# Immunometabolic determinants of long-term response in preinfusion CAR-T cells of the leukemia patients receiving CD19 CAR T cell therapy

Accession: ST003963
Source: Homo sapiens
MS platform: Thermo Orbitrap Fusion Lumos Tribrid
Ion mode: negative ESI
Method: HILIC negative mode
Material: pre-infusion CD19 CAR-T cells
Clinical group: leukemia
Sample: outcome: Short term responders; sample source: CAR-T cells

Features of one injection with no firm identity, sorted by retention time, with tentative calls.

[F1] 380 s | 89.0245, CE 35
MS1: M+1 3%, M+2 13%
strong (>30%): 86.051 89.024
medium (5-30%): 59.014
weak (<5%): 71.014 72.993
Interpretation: Ion formula C3H5O3-; adduct and structure open. May be an in-source fragment.

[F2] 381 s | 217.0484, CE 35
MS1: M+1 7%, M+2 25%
strong (>30%): 59.014 [C2H3O2-] 71.014 [C3H3O2-] 121.044 181.071 [C6H13O6- (HCl lost)]
medium (5-30%): 64.934 77.054 101.024 [C4H5O3-] 151.048 174.992 217.048 [C6H14ClO6- precursor]
Interpretation: Tentatively Mannitol, OCC(O)C(O)C(O)C(O)CO or a related isomer (C6H14O6, [M+Cl]-). Likely class: Organooxygen compounds. Estimated probability 0.58.
Candidates for C6H14O6 [M+Cl]-, with the chance of each: Mannitol, OCC(O)C(O)C(O)C(O)CO: 0.58; 1-methoxypentane-1,2,3,4,5-pentol, COC(O)C(O)C(O)C(O)CO: 0.08; 1-(2-hydroxyethoxy)butane-1,2,3,4-tetrol, OCCOC(O)C(O)C(O)CO: 0.07; 3-[(1S)-1,2-dihydroxyethoxy]butane-1,2,4-triol, OCC(O)OC(CO)C(O)CO: 0.06; 3-(hydroxymethyl)pentane-1,2,3,4,5-pentol, OCC(O)C(O)(CO)C(O)CO: 0.05; none of these: 0.16

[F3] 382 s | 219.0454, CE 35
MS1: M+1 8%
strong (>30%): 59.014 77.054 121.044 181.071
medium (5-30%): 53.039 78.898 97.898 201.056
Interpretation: [M+Cl]- of C6H14O6; probably Mannitol, OCC(O)C(O)C(O)C(O)CO or a near isomer. What was isolated is the M+2 isotope of that ion. Estimated probability 0.73.

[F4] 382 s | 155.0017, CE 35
strong (>30%): 59.014 [C2H3O2- (CH4O3S lost)]
Interpretation: Ion formula probably C3H7O5S-. This spectrum alone may not be enough to confirm it. Estimated probability 0.84.
Candidates for C3H8O5S [M-H]-, with the chance of each: LLQ, O=S(=O)(O)CC(O)CO: 0.45; 2,2-dihydroxypropane-1-sulfonic acid, CC(O)(O)CS(=O)(=O)O: 0.03; none of these: 0.52

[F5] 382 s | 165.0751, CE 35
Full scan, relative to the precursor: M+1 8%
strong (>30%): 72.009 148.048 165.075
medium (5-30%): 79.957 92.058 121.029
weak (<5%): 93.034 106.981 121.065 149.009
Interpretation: Precursor loses NH3 to 148.048.

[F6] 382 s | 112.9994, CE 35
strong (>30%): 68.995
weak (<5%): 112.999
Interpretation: Ion formula probably C3HN2O3-. This scan alone may not settle the call. Some main peaks are unassigned, so the spectrum may be mixed. The spectrum may be mixed.

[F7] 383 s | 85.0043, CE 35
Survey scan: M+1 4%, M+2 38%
strong (>30%): 85.004 [C2HN2O2- precursor]
medium (5-30%): 57.993 [CNO2- (HCN lost)]
weak (<5%): 62.958 80.056
Interpretation: Likely formula C2H2N2O2 ([M-H]-, ion C2HN2O2-). Estimated probability 0.89.
Candidates for C2H2N2O2 [M-H]-, with the chance of each: 1-cyano-N-hydroxyformamide, N#CC(=O)NO: 0.26; none of these: 0.74

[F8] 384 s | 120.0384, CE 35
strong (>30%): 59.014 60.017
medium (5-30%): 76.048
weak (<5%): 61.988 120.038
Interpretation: Precursor loses CO2 to 76.048, C2H4O2 to 60.017.

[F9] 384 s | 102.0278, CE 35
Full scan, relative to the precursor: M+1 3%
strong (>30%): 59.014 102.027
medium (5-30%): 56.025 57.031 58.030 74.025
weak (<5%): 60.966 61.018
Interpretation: No annotation.

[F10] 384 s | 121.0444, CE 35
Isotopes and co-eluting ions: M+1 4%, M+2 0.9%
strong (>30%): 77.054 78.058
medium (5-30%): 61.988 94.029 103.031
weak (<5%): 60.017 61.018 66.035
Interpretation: Precursor loses CO2 to 77.054.

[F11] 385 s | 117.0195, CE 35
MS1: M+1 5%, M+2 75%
strong (>30%): 73.029 [C3H5O2- (CO2 lost)] 99.926
medium (5-30%): 59.014 [C2H3O2- (C2H2O2 lost)] 75.009 [C2H3O3- (C2H2O lost)] 99.009 [C4H3O3- (H2O lost)] 117.019 [C4H5O4- precursor]
weak (<5%): 55.019 71.050
Interpretation: Tentatively Succinic acid, O=C(O)CCC(=O)O (C4H6O4, [M-H]-). Estimated probability 0.63.
Candidates for C4H6O4 [M-H]-, with the chance of each: Succinic acid, O=C(O)CCC(=O)O: 0.63; none of these: 0.37

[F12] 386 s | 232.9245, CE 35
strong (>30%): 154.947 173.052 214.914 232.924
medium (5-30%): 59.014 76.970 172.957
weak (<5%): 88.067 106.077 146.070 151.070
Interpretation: Reads as inorganic or metal-containing ion. Estimated probability 0.80.

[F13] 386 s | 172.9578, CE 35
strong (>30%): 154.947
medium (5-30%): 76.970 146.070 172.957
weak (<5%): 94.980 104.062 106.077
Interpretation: Reads as inorganic or metal-containing ion. Estimated probability 0.80. The spectrum may be mixed.

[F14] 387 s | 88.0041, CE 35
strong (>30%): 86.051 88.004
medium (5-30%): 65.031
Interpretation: Ion formula C2H2NO3-; adduct and structure open. This scan alone may not settle the call.

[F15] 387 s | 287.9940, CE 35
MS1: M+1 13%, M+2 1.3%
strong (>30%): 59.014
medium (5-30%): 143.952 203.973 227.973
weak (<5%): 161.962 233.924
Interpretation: Small ions: 59.014 C2H3O2-. Formula candidates: C8H8N3O5P2- (93% of fragment height).
